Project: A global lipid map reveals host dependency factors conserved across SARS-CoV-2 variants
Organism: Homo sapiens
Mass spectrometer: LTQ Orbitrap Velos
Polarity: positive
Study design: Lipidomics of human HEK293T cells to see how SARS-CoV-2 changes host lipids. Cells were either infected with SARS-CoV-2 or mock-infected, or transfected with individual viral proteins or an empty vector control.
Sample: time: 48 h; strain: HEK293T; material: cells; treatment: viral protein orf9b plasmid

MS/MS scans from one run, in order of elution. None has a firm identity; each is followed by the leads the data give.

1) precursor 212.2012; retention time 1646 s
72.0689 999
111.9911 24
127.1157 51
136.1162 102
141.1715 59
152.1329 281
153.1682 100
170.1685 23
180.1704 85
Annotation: Best ion formula, uncertain: C13H26NO+. Much of the strong signal is not assigned to this ion.

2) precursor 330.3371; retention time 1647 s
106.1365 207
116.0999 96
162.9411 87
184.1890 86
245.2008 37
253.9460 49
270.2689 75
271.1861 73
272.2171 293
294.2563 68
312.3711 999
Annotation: Best ion formula, uncertain: C20H44NO2+. Much of the strong signal is not assigned to this ion.

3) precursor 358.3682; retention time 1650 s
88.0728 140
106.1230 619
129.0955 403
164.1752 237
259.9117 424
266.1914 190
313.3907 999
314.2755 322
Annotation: Best ion formula, uncertain: C22H48NO2+. Much of the strong signal is not assigned to this ion.

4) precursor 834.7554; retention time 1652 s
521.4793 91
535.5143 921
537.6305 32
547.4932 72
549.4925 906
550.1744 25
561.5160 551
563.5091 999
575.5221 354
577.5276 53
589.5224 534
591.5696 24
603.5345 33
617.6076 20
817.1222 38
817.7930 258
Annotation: Ion formula C52H100NO6+; adduct and structure open.

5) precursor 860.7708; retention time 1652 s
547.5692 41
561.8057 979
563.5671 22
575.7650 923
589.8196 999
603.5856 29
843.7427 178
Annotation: Best ion formula, uncertain: C54H102NO6+. Much of the strong signal is not assigned to this ion.

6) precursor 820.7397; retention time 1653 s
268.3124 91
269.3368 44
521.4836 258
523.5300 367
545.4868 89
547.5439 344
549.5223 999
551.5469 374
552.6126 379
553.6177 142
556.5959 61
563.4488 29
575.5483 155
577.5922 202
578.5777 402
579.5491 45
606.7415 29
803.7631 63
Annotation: Best ion formula, uncertain: C51H98NO6+.

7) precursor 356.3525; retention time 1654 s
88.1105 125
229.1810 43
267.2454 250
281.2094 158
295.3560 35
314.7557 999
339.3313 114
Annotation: Ion formula C22H46NO2+; adduct and structure open. Much of the strong signal is not assigned to this ion.

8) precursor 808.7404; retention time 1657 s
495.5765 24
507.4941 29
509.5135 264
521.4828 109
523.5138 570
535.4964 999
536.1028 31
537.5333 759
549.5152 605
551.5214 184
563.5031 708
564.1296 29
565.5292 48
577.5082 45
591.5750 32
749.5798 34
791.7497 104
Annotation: Best ion formula, uncertain: C50H98NO6+.

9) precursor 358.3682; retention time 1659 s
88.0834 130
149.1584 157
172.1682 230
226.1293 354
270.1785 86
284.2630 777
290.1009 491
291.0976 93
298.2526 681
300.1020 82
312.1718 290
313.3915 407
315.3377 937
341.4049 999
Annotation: Best ion formula, uncertain: C22H48NO2+.

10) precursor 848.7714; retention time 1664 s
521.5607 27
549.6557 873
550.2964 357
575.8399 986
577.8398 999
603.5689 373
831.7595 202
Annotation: Best ion formula, uncertain: C53H102NO6+. Much of the strong signal is not assigned to this ion.

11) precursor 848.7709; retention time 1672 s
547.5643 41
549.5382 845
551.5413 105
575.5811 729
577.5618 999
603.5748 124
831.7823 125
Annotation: Best ion formula, uncertain: C53H102NO6+. A better scan would help confirm this.

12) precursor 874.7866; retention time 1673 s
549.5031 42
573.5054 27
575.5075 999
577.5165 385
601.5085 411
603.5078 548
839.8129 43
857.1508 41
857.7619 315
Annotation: Ion formula C55H104NO6+; adduct and structure open.

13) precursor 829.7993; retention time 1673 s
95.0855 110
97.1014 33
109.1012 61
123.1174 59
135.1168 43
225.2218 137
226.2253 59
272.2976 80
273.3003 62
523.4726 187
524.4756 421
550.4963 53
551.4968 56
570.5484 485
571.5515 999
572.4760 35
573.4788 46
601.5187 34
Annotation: Fragments with one fitting formula: 123.1174 C9H15+, 109.1012 C8H13+, 95.0855 C7H11+.

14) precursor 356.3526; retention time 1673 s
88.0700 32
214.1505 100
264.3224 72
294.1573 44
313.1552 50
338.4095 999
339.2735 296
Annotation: Ion formula C22H46NO2+; adduct and structure open. Much of the strong signal is not assigned to this ion.

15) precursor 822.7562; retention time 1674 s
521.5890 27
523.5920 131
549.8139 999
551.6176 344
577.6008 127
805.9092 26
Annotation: Best ion formula, uncertain: C51H100NO6+. A better scan would help confirm this. Much of the strong signal is not assigned to this ion.

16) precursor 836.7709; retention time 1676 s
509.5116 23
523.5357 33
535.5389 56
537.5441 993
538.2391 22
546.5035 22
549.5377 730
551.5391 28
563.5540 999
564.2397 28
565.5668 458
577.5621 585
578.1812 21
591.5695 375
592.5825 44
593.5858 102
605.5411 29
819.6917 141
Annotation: Ion formula C52H102NO6+; adduct and structure open. A better scan would help confirm this.

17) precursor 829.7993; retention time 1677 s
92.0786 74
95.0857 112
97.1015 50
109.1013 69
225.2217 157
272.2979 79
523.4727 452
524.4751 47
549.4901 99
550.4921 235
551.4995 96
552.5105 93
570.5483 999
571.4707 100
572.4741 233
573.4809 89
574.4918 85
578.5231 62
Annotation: Fragments with one fitting formula: 109.1013 C8H13+, 95.0857 C7H11+.

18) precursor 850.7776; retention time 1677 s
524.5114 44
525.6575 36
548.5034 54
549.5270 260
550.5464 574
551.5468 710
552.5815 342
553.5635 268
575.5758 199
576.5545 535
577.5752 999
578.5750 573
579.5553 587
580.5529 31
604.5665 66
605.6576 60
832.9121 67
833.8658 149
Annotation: Best ion formula, uncertain: C53H102NO6+. The selected precursor is its M+2 isotope peak.

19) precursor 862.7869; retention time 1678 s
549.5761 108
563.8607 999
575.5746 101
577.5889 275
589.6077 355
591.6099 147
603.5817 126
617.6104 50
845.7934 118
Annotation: Ion formula C54H104NO6+; adduct and structure open. A better scan would help confirm this. Much of the strong signal is not assigned to this ion.

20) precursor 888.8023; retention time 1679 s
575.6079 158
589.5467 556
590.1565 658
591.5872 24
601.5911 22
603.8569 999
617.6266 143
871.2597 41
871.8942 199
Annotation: Ion formula C56H106NO6+; adduct and structure open. A better scan would help confirm this. Much of the strong signal is not assigned to this ion.

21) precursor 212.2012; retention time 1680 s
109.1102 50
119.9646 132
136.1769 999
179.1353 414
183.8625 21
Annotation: Best ion formula, uncertain: C13H26NO+. Much of the strong signal is not assigned to this ion.

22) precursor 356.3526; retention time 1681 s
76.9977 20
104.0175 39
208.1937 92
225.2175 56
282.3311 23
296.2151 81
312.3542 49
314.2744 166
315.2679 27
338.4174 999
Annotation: Ion formula C22H46NO2+; adduct and structure open. Much of the strong signal is not assigned to this ion.

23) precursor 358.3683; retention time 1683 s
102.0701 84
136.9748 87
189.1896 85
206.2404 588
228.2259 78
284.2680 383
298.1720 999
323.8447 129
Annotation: Best ion formula, uncertain: C22H48NO2+.

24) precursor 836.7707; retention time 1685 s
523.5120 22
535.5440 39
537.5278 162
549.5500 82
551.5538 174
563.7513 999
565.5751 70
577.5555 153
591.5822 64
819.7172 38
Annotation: Best ion formula, uncertain: C52H102NO6+. A better scan would help confirm this.

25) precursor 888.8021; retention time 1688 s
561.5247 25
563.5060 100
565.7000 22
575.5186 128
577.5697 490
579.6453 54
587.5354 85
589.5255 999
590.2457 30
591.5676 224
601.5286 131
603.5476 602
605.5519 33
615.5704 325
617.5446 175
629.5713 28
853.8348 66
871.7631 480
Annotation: Ion formula C56H106NO6+; adduct and structure open.
